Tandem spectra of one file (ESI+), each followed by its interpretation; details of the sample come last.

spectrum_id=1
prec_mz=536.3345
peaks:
104.1061|48 (C5H14NO+)
124.9974|57
184.0732|1000 (C5H15NO4P+)
185.0766|73
516.3058|24
518.3244|752 (C26H49NO7P+ (loss of H2O))
519.3272|244
520.3429|32
536.3312|42 (C26H51NO8P+ precursor)
Call: Ion C26H51NO8P+, likely [M+H]+ of C26H50NO8P; structure open. Class: Glycerophospholipids. (p = 0.81). tR 5.4 min.

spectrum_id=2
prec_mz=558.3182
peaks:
89.0562|82
98.9509|77
104.1051|498
125.0017|58
134.1030|68
166.0635|68 (C12H8N+)
166.1165|103
184.0733|1000 (C5H15NO4P+)
209.0096|75
235.0758|62
255.0996|57
258.1029|60
282.0729|57 (C9H17NO7P+)
327.1004|68
397.9846|60
398.1337|65
398.9637|65
429.1597|86
441.2578|62 (C20H42O8P+)
445.1284|82
487.9780|62
529.2342|84
531.5087|68
540.3080|478 (C28H47NO7P+ (loss of H2O))
541.3065|163
542.2803|84
542.3226|430
543.3228|128
Call: Ion C28H49NO8P+, likely [M+H]+ of C28H48NO8P; structure open. This scan alone may not settle the call. (p = 0.72). tR 5.3 min.

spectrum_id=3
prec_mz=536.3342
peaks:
124.9989|89 (C2H6O4P+)
184.0730|1000 (C5H15NO4P+)
185.0749|40
518.3253|392
519.3298|125
520.3344|30
536.3363|27 (C26H51NO8P+ precursor)
Call: Ion C26H51NO8P+, likely [M+H]+ of C26H50NO8P; structure open. Class: Glycerophospholipids. (p = 0.80). tR 5.4 min.

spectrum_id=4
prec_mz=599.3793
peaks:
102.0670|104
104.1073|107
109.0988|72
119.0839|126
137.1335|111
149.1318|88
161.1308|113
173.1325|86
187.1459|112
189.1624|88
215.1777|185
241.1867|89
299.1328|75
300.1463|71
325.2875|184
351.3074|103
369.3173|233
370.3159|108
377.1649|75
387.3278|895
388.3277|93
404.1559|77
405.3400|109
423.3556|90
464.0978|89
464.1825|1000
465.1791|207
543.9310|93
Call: Ion formula probably C32H55O10+. This scan alone may not settle the call. tR 5.3 min.

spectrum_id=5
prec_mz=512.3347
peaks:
86.0966|61 (C5H12N+)
104.1063|253 (C5H14NO+)
105.1093|27
118.9692|23
123.1173|32
124.9994|92 (C2H6O4P+)
137.0456|26
175.0020|37
183.0674|25
184.0725|922 (C5H15NO4P+)
185.0743|54
191.1842|40
191.9799|32
193.0027|27
205.1173|28
234.0169|25
241.0097|25
258.1093|71 (C8H21NO6P+)
288.1044|23
293.2230|35
313.1561|34
313.2657|27
366.3770|30
414.3012|23
447.9637|24
494.3272|44
495.3306|48
512.3353|1000 (C24H51NO8P+ precursor)
Call: Tentatively the lipid LPC 16:0;O (C24H50NO8P, [M+H]+). (p = 0.91). tR 5.2 min.

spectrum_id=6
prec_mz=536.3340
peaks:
104.1055|173
115.0529|41 (C9H7+)
117.0697|39
152.9411|42
184.0719|1000 (C5H15NO4P+)
186.0765|53
292.9795|48
294.2001|56
326.9319|47
337.2039|41
362.2735|42
377.1552|48
401.0261|40
405.1024|57
413.1796|40
431.2077|39
431.2316|49
435.2010|39
439.0426|44
484.2159|41
499.0028|40
511.8878|65
516.3101|125
517.3053|50
518.3242|244 (C26H49NO7P+ (loss of H2O))
519.3359|108
519.3555|105
534.3006|79
Call: Ion formula probably C26H51NO8P+. Class: Glycerophospholipids. (p = 0.83). tR 5.4 min.

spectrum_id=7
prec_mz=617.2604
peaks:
177.1131|55
184.0751|66 (C12H10NO+)
185.1110|55
197.1070|83 (C13H13N2+)
210.1112|51 (C11H16NO3+)
223.1180|67 (C10H15N4O2+)
225.0986|69
227.1193|51
251.1201|59
283.1169|53
284.1146|74
285.1270|200
297.1228|556 (C17H17N2O3+)
299.1386|156 (C17H19N2O3+)
313.1181|397 (C17H17N2O4+)
314.1193|76
390.1802|57 (C23H24N3O3+)
434.1854|84 (C28H24N3O2+)
449.1999|84 (C21H29N4O7+)
453.2250|55
558.3369|55
581.2377|428 (C33H33N4O6+ (loss of 2 H2O))
582.2429|123
599.2491|1000 (C33H35N4O7+ (loss of H2O))
600.2546|415
601.2578|96
602.2473|57
617.2606|609 (C33H37N4O8+ precursor)
Call: Ion formula probably C33H37N4O8+. This scan alone may not settle the call. (p = 0.81). tR 5.4 min.

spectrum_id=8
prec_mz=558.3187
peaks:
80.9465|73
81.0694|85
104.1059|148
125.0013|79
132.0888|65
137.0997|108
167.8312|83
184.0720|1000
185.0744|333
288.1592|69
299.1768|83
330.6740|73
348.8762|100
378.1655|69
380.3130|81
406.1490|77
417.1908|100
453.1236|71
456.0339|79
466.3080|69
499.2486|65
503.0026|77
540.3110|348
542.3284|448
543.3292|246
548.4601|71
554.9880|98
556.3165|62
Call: Tentatively the lipid LPC 20:5;O (C28H48NO8P, [M+H]+). tR 5.4 min.

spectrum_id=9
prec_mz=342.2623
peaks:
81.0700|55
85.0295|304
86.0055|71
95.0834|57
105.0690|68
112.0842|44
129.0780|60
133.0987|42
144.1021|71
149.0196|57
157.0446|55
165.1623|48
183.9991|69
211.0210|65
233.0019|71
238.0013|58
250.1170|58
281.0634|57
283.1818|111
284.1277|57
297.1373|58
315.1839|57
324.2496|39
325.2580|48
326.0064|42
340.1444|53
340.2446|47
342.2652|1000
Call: Precursor loses H2O to 324.2496. By mass alone: 165.1623 C12H21+, 144.1021 C7H14NO2+, 105.0690 C8H9+, 81.0700 C6H9+. Formula: undetermined. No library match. tR 5.3 min.

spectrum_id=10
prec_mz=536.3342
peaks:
124.9995|72 (C2H6O4P+)
184.0726|1000 (C5H15NO4P+)
185.0768|77
518.3224|415 (C26H49NO7P+ (loss of H2O))
519.3276|101
520.3307|23
536.3387|22 (C26H51NO8P+ precursor)
Call: Ion C26H51NO8P+, likely [M+H]+ of C26H50NO8P; structure open. Class: Glycerophospholipids. (p = 0.80). tR 5.4 min.

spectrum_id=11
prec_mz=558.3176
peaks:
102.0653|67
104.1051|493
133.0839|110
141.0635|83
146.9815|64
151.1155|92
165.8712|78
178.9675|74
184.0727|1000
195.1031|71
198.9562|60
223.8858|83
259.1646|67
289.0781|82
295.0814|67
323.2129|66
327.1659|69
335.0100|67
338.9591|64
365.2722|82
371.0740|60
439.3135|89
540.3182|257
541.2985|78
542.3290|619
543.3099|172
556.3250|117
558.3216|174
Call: The ion is C26H50NNaO8P+. This ion alone may not settle the call. Much of the strong signal is not assigned to this ion. tR 5.4 min.

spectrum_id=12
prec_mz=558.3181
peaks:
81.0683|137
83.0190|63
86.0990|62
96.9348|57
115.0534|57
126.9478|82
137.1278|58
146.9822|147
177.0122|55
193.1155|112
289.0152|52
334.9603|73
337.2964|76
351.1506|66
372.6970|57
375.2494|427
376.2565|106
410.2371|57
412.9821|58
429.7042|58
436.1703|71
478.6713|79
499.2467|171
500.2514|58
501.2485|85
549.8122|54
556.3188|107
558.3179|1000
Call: Ion formula probably C26H50NNaO8P+. This scan alone may not settle the call. tR 5.4 min.

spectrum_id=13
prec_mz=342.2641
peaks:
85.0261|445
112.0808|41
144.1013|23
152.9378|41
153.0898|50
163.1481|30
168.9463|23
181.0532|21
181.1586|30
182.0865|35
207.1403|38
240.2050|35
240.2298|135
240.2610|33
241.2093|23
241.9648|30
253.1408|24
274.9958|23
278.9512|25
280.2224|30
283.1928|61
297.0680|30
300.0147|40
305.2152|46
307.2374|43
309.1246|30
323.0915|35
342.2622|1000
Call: The ion is C19H36NO4+. tR 5.3 min.

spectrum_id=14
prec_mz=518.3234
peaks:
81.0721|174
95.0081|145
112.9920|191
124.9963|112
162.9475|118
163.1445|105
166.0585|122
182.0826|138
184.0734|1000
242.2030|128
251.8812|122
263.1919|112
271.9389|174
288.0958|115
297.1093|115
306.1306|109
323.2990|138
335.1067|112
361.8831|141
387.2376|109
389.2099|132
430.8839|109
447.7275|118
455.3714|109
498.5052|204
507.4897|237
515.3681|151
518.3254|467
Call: Ion formula probably C26H49NO7P+. tR 5.4 min.

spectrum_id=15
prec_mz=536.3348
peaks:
104.1059|285 (C5H14NO+)
105.1108|73
124.9982|109
146.9829|66 (C4H4O4P+)
162.1370|50
184.0743|1000 (C12H10NO+)
230.9035|58
245.0900|102
250.9818|78
276.8249|51
317.0283|50
337.1750|47 (C15H30O6P+)
338.1665|67
418.0603|58
421.9321|63
452.9406|54
473.1845|54
475.2273|54
476.2526|81
509.1263|47
516.3135|279
517.3185|201
518.3237|742 (C26H49NO7P+ (loss of H2O))
519.2051|51
519.3334|161
525.8290|55
534.3137|237
536.3378|73 (C26H51NO8P+ precursor)
Call: Ion C26H51NO8P+, likely [M+H]+ of C26H50NO8P; structure open. (p = 0.77). tR 5.2 min.

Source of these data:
Organism or sample type: Homo sapiens
Instrument: maXis 4G
Study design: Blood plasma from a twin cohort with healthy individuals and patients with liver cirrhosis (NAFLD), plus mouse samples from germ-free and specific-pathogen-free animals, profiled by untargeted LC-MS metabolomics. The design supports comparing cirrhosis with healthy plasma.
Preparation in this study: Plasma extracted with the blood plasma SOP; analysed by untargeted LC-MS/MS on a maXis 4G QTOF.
Material: blood plasma
Clinical group: liver cirrhosis
Title: Nobel twin study blood plasma
Accession: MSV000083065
